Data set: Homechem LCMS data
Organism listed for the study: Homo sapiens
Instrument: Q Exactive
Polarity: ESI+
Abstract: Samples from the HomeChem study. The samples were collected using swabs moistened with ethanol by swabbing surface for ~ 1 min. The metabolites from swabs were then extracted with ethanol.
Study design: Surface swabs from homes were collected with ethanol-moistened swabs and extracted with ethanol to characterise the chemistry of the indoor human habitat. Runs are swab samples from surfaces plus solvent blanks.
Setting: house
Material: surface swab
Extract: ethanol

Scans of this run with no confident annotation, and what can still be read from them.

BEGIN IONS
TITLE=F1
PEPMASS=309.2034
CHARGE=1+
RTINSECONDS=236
93.0699 32 C7H9+
99.0440 48 C5H7O2+
105.0698 41 C8H9+
107.0491 86 C7H7O+
123.0803 33 C8H11O+
133.0647 85 C9H9O+
137.0597 100 C8H9O2+
147.0440 38 C9H7O2+
147.0804 35 C10H11O+
161.0596 53 C10H9O2+
162.0676 100 C10H10O2+•
163.1117 37 C11H15O+
185.0961 33
205.1222 52 C13H17O2+
235.0755 84
267.1017 35
277.1218 33
291.1956 52 C18H27O3+ (loss of H2O)
END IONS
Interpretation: Best ion formula, uncertain: C18H29O4+. Estimated probability 0.79.

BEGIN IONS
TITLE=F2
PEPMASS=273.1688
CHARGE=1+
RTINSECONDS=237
79.0544 12 C6H7+
81.0701 10 C6H9+
83.0857 21 C6H11+
93.0699 9 C7H9+
97.1012 76 C7H13+
107.0856 31 C8H11+
125.0961 100 C8H13O+
133.1010 6 C10H13+
135.0804 26 C9H11O+
145.1010 7 C11H13+
153.0913 19 C9H13O2+
171.1014 14 C9H15O3+
187.1114 6 C13H15O+ (loss of CH10O4)
189.1122 36 C9H17O4+ (loss of C5H8O)
215.1437 10
217.1430 26 C11H21O4+ (loss of C3H4O)
255.1738 7
273.1652 29
END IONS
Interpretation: Likely formula C14H24O5 ([M+H]+, ion C14H25O5+). Estimated probability 0.82.

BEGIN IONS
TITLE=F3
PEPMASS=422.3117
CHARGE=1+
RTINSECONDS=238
81.0702 18 C6H9+
91.0548 14 C7H7+
93.0700 16 C7H9+
99.0806 14 C6H11O+
109.1010 74 C8H13+
125.0961 21 C8H13O+
133.1013 19 C10H13+
155.1067 18 C9H15O2+
173.1172 35 C9H17O3+
177.1271 19 C12H17O+
227.1279 13 C12H19O4+
229.1436 100 C12H21O4+
269.1747 41
284.8563 13
306.1437 14
351.2536 27 C21H35O4+ (loss of H9NO3)
369.2648 15 C21H37O5+ (loss of 2 H2O + NH3)
401.8609 14
END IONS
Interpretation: Likely formula C21H40O7 ([M+NH4]+, ion C21H44NO7+). Likely class: Fatty Acyls. Estimated probability 0.90.

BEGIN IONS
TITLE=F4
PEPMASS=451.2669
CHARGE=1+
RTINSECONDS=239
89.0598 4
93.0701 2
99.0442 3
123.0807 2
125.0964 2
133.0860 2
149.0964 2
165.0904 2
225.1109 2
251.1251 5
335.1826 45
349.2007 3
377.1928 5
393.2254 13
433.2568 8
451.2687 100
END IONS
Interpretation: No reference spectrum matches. Candidate ion formulas, none certain: C23H40NaO7+, score 0.63. If right, neutral C23H40O7, [M+Na]+. Assuming C23H40NaO7+: assigned ions: 433.2568 C23H38NaO6+, 393.2254 C20H34NaO6+, 377.1928 C19H30NaO6+, 349.2007 C20H29O5+, 335.1826 C17H28NaO5+, 251.1251 C12H20NaO4+, 165.0904 C10H13O2+, 149.0964 C10H13O+, 133.0860 C6H13O3+, 125.0964 C8H13O+, 123.0807 C8H11O+, 99.0442 C5H7O2+, 93.0701 C7H9+, 89.0598 C4H9O2+. Precursor loses H2O to 433.2568.

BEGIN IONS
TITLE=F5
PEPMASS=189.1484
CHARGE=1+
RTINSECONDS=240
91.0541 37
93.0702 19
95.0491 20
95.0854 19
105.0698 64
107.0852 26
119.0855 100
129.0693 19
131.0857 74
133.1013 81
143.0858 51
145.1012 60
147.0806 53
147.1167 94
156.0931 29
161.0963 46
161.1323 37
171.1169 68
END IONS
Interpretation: Likely formula C10H20O3 ([M+H]+, ion C10H21O3+).

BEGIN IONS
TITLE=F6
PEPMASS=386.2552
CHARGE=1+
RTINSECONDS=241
93.0700 14 C7H9+
99.0439 30 C5H7O2+
101.0599 32 C5H9O2+
107.0857 14 C8H11+
125.0960 19 C8H13O+
139.0755 13 C8H11O2+
149.0962 14 C10H13O+
167.1069 21 C10H15O2+
183.1016 30 C10H15O3+
189.1277 22 C13H17O+
195.1016 17 C11H15O3+
207.1378 14 C13H19O2+
209.1168 29 C12H17O3+
233.1531 13
293.1752 28 C17H25O4+ (loss of C3H11NO2)
315.1958 33 C20H27O3+ (loss of H9NO3)
333.2062 43 C20H29O4+ (loss of 2 H2O + NH3)
351.2168 100 C20H31O5+ (loss of H2O + NH3)
END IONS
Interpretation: Best ion formula, uncertain: C20H36NO6+. Estimated probability 0.85.

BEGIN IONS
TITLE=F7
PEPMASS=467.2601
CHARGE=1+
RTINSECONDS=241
99.0439 4 C5H7O2+
107.0856 4 C8H11+
123.0419 5 C5H8NaO2+
167.0683 9 C7H12NaO3+
233.1151 9 C12H18NaO3+
251.1253 100 C12H20NaO4+
265.1412 11 C13H22NaO4+
291.1577 7 C15H24NaO4+
293.1360 19 C14H22NaO5+
309.1668 11 C15H26NaO5+
351.1779 7 C17H28NaO6+
467.2571 46 precursor
END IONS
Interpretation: Best ion formula, uncertain: C23H40NaO8+. Estimated probability 0.70.

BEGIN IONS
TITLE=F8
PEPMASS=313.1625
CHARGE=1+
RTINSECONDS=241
81.0699 8 C6H9+
85.0649 8 C5H9O+
93.0699 11 C7H9+
95.0854 9 C7H11+
97.0649 9 C6H9O+
107.0855 10 C8H11+
109.0648 7 C7H9O+
109.1014 6 C8H13+
111.0802 9 C7H11O+
121.1010 8 C9H13+
125.0958 17 C8H13O+
133.1012 7 C10H13+
149.0963 7 C10H13O+
151.1112 12 C10H15O+
259.1691 8
277.1793 9
295.1900 8
313.1623 100 precursor
END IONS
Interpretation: Likely formula C14H26O6 ([M+Na]+, ion C14H26NaO6+). Another ion of the same compound would help confirm this. Estimated probability 0.89.

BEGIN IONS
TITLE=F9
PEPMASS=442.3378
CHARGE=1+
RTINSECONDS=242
99.0804 5 C6H11O+
115.0754 10 C6H11O2+
117.0910 100 C6H13O2+
121.0754 5
175.1328 38 C9H19O3+
215.1274 5 C11H19O4+
233.1747 14 C12H25O4+
251.1856 5 C12H27O5+
425.3112 18 C21H45O8+ (loss of NH3)
END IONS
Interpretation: [M+NH4]+ of C21H44O8, probably PPG (7), CC(O)COC(C)COC(C)COC(C)COC(C)COC(C)COC(C)CO. Likely class: Organooxygen compounds. Estimated probability 0.75.
Candidates for C21H44O8 [M+NH4]+, with the chance of each: PPG (7), CC(O)COC(C)COC(C)COC(C)COC(C)COC(C)COC(C)CO (0.75) | CC(O)COCC(C)OCC(C)OCC(C)OCC(C)OCC(C)OCC(C)O (0.04) | not listed (0.21)

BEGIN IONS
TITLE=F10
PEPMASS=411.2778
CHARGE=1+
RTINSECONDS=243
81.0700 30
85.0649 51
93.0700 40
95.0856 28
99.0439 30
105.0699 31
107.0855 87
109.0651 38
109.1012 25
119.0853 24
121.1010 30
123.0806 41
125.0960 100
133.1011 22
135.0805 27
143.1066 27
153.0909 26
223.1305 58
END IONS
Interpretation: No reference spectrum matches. Formula: undetermined. Small ions: 143.1066 C8H15O2+, 135.0805 C9H11O+, 133.1011 C10H13+, 125.0960 C8H13O+, 123.0806 C8H11O+, 121.1010 C9H13+, 119.0853 C9H11+, 109.1012 C8H13+, 109.0651 C7H9O+, 107.0855 C8H11+, 105.0699 C8H9+, 99.0439 C5H7O2+, 95.0856 C7H11+, 93.0700 C7H9+, 85.0649 C5H9O+, 81.0700 C6H9+.

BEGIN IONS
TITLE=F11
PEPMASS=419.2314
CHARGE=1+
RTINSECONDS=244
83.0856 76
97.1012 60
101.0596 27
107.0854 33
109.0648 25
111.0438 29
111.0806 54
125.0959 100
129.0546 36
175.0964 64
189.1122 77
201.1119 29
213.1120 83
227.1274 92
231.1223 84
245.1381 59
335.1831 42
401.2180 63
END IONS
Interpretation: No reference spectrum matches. Formula: undetermined. Small ions: 129.0546 C6H9O3+, 125.0959 C8H13O+, 111.0806 C7H11O+, 111.0438 C6H7O2+, 109.0648 C7H9O+, 107.0854 C8H11+, 101.0596 C5H9O2+, 97.1012 C7H13+, 83.0856 C6H11+.

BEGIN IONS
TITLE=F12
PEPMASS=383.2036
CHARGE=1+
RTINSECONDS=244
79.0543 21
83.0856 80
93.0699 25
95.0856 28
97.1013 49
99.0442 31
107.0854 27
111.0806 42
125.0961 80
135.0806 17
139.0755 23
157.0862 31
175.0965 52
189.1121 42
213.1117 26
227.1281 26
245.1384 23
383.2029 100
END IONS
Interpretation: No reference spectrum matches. Candidate ion formulas, none certain: C18H32NaO7+, score 0.27. Small ions: 157.0862 C8H13O3+, 135.0806 C9H11O+, 125.0961 C8H13O+, 111.0806 C7H11O+, 107.0854 C8H11+, 99.0442 C5H7O2+, 97.1013 C7H13+, 95.0856 C7H11+, 93.0699 C7H9+, 83.0856 C6H11+, 79.0543 C6H7+.

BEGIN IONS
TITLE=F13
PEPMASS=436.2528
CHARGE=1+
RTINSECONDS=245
83.0856 54 C6H11+
97.1012 38 C7H13+
107.0856 15 C8H11+
111.0442 20 C6H7O2+
111.0804 40 C7H11O+
125.0960 59 C8H13O+
129.0546 21 C6H9O3+
157.0858 27 C8H13O3+
175.0965 60 C8H15O4+
189.1118 70 C9H17O4+
201.1118 37 C10H17O4+
213.1119 87 C11H17O4+
227.1275 90 C12H19O4+
231.1227 99 C11H19O5+
245.1381 100 C12H21O5+
336.1883 16
383.2061 28 C20H31O7+ (loss of 2 H2O + NH3)
401.2163 92 C20H33O8+ (loss of H2O + NH3)
END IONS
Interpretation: Best ion formula, uncertain: C20H38NO9+.

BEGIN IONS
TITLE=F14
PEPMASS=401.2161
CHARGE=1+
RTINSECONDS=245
79.0544 11 C6H7+
81.0701 9 C6H9+
83.0856 100 C6H11+
93.0697 11 C7H9+
95.0854 8 C7H11+
97.1012 54 C7H13+
107.0855 19 C8H11+
111.0439 12 C6H7O2+
111.0803 39 C7H11O+
125.0960 62 C8H13O+
129.0546 12 C6H9O3+
157.0857 14 C8H13O3+
175.0965 34 C8H15O4+
189.1119 30 C9H17O4+
201.1120 9 C10H17O4+
213.1113 13 C11H17O4+
227.1281 11 C12H19O4+
401.2174 47 precursor
END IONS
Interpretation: Best ion formula, uncertain: C20H33O8+. Estimated probability 0.70.

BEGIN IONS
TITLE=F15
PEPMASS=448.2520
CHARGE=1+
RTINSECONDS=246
79.0541 8 C6H7+
81.0701 14 C6H9+
83.0855 8 C6H11+
95.0856 21 C7H11+
97.1012 25 C7H13+
105.0700 12 C8H9+
107.0855 14 C8H11+
123.0805 67 C8H11O+
125.0961 41 C8H13O+
141.0909 17 C8H13O2+
151.0754 24 C9H11O2+
171.1014 11 C9H15O3+
187.0960 22 C9H15O4+
189.1118 49 C9H17O4+
227.1275 100 C12H19O4+
243.1224 29 C12H19O5+
245.1387 42 C12H21O5+
413.2166 67 C21H33O8+ (loss of H2O + NH3)
END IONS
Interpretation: Best ion formula, uncertain: C21H38NO9+.

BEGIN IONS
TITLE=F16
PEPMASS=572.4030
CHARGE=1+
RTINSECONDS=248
75.0443 53 C3H7O2+
85.0652 5 C5H9O+
95.0491 5 C6H7O+
97.0647 32 C6H9O+
99.0803 12 C6H11O+
107.0857 4 C8H11+
113.0598 31 C6H9O2+
115.0753 100 C6H11O2+
117.0909 18 C6H13O2+
125.0959 4 C8H13O+
131.0701 33 C6H11O3+
133.0858 10 C6H13O3+
171.1016 6 C9H15O3+
173.1172 22 C9H17O3+
189.1121 10 C9H17O4+
231.1598 4 C12H23O4+
247.1544 5 C12H23O5+
END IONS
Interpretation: Best ion formula, uncertain: C27H58NO11+. Estimated probability 0.56.

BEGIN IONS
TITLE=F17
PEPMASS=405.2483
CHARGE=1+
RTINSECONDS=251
79.0543 21 C6H7+
81.0700 15 C6H9+
83.0855 25 C6H11+
95.0855 11 C7H11+
97.1012 81 C7H13+
107.0854 30 C8H11+
125.0961 100 C8H13O+
135.0802 11 C9H11O+
137.0599 10 C8H9O2+
143.1067 11 C8H15O2+
153.0913 14 C9H13O2+
171.1017 12 C9H15O3+
189.1122 63 C9H17O4+
217.1433 24 C11H21O4+
227.1268 31
245.1376 33 C12H21O5+
369.2292 21
387.2380 79 C20H35O7+ (loss of H2O)
END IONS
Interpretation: Best ion formula, uncertain: C20H37O8+.

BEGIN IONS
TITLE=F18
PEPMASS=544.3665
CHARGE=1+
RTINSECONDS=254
75.0442 16 C3H7O2+
87.0441 100 C4H7O2+
89.0599 13 C4H9O2+
93.0698 14 C7H9+
97.0647 25 C6H9O+
99.0439 11 C5H7O2+
99.0804 20 C6H11O+
101.0598 67 C5H9O2+
103.0389 67 C4H7O3+
109.0650 11 C7H9O+
113.0595 20 C6H9O2+
115.0753 45 C6H11O2+
117.0910 16 C6H13O2+
125.0959 21 C8H13O+
133.0857 19 C6H13O3+
133.1010 13 C10H13+
161.0807 14 C7H13O4+
173.1175 25 C9H17O3+
END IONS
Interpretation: Best ion formula, uncertain: C25H54NO11+. This scan alone may not settle the call. Estimated probability 0.70.

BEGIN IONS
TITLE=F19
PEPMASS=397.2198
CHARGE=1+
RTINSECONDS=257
79.0544 17 C6H7+
81.0700 14 C6H9+
83.0856 21 C6H11+
93.0699 10 C7H9+
97.1012 84 C7H13+
107.0855 27 C8H11+
109.1011 10 C8H13+
117.0697 5 C9H9+
125.0960 100 C8H13O+
135.0802 12 C9H11O+
143.1066 6 C8H15O2+
153.0909 14 C9H13O2+
171.1015 16 C9H15O3+
189.1120 64 C9H17O4+
227.1277 32 C12H19O4+
245.1384 21 C12H21O5+
397.2206 56 precursor
END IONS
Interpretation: Best ion formula, uncertain: C19H34NaO7+. Another ion of the same compound would help confirm this. Estimated probability 0.80.

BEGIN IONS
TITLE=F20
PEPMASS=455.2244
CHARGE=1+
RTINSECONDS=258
81.0698 2 C6H9+
83.0855 2 C6H11+
95.0492 1 C6H7O+
95.0853 2 C7H11+
97.1011 3 C7H13+
107.0853 2 C8H11+
109.0647 1 C7H9O+
109.1009 1 C8H13+
111.0801 1 C7H11O+
125.0961 6 C8H13O+
133.1013 2 C10H13+
171.1016 1 C9H15O3+
189.1118 5 C9H17O4+
211.0939 18 C9H16NaO4+
229.0905 1
245.1379 6 C12H21O5+
267.1199 15 C12H20NaO5+
455.2244 100 precursor
END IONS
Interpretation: Best ion formula, uncertain: C21H36NaO9+.

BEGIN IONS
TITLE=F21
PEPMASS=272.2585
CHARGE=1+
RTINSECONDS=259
87.0441 28 C4H7O2+
114.0913 1 C6H12NO+
132.1020 2 C6H14NO2+
186.2216 27 C12H28N+ (loss of C4H6O2)
272.2584 100 precursor
END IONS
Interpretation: Likely 3-carboxypropyl-decyl-dimethylazanium, CCCCCCCCCC[N+](C)(C)CCCC(=O)O or a close isomer (C16H34NO2, [M]+). Likely class: Fatty Acyls. Estimated probability 0.76.
Candidates for C16H34NO2 [M]+, with the chance of each: 3-carboxypropyl-decyl-dimethylazanium, CCCCCCCCCC[N+](C)(C)CCCC(=O)O (0.76) | not listed (0.24)

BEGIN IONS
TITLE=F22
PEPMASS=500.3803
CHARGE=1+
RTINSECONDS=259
99.0805 4 C6H11O+
115.0753 10 C6H11O2+
117.0909 100 C6H13O2+
175.1327 31 C9H19O3+
233.1750 13 C12H25O4+
483.3524 7 C24H51O9+ (loss of NH3)
END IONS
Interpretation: [M+NH4]+ of C24H50O9, probably PPG (8), CC(O)COC(C)COC(C)COC(C)COC(C)COC(C)COC(C)COC(C)CO. Likely class: Organooxygen compounds. Estimated probability 0.77.
Candidates for C24H50O9 [M+NH4]+, with the chance of each: PPG (8), CC(O)COC(C)COC(C)COC(C)COC(C)COC(C)COC(C)COC(C)CO (0.77) | OCCCOCCCOCCCOCCCOCCCOCCCOCCCOCCCO (0.05) | CC(O)COC(C)COC(C)COC(C)COCC(C)OCC(C)OCC(C)OCC(C)O (0.04) | not listed (0.14)

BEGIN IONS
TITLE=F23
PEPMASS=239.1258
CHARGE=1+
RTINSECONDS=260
81.0700 10 C6H9+
91.0541 6 C7H7+
93.0700 6 C7H9+
95.0856 8 C7H11+
97.0648 6 C6H9O+
105.0699 7 C8H9+
107.0854 8 C8H11+
109.0646 8 C7H9O+
109.1011 7 C8H13+
111.0804 6 C7H11O+
119.0854 6 C9H11+
147.1166 6 C11H15+ (loss of H5NaO4)
153.0911 9 C9H13O2+ (loss of C2H7NaO2)
157.1700 13
183.1158 6
197.1319 6
221.1534 8
239.1253 100 precursor
END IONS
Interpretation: Likely formula C11H20O4 ([M+Na]+, ion C11H20NaO4+). Another ion of the same compound would help confirm this. Estimated probability 0.87.

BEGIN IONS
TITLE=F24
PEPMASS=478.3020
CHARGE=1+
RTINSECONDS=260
81.0699 20 C6H9+
83.0492 100 C5H7O+
85.0649 16 C5H9O+
93.0699 17 C7H9+
95.0853 19 C7H11+
99.0443 11 C5H7O2+
101.0596 48 C5H9O2+
107.0859 17 C8H11+
109.0650 23 C7H9O+
109.1010 14 C8H13+
111.0805 13 C7H11O+
125.0956 16 C8H13O+
133.1007 14 C10H13+
143.1054 12
150.0553 12 C8H8NO2+
189.1103 11
443.2661 27
460.2745 34
END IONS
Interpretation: Likely formula C23H40O9 ([M+NH4]+, ion C23H44NO9+). Estimated probability 0.84.

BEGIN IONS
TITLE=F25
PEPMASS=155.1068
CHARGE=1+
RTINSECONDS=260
81.0337 5 C5H5O+ (loss of C4H10O)
81.0700 9 C6H9+ (loss of C3H6O2)
90.9479 5
93.0699 4 C7H9+ (loss of C2H6O2)
95.0492 13 C6H7O+ (loss of C3H8O)
95.0855 16 C7H11+ (loss of C2H4O2)
97.0648 5 C6H9O+ (loss of C3H6O)
99.0441 8 C5H7O2+ (loss of C4H8)
109.0649 4 C7H9O+ (loss of C2H6O)
109.1012 100 C8H13+ (loss of CH2O2)
113.9637 32
131.9742 13
137.0960 15 C9H13O+ (loss of H2O)
155.1066 18 precursor
END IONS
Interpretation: Likely formula C9H14O2 ([M+H]+, ion C9H15O2+). Estimated probability 0.84.
Candidates for C9H14O2 [M+H]+, with the chance of each: 4-Oxo-2-nonenal, CCCCCC(=O)C=CC=O (0.06) | 5-pentyl-3H-furan-2-one, CCCCCC1=CCC(=O)O1 (0.06) | 2-propan-2-ylcyclohexane-1,4-dione, CC(C)C1CC(=O)CCC1=O (0.03) | not listed (0.85)
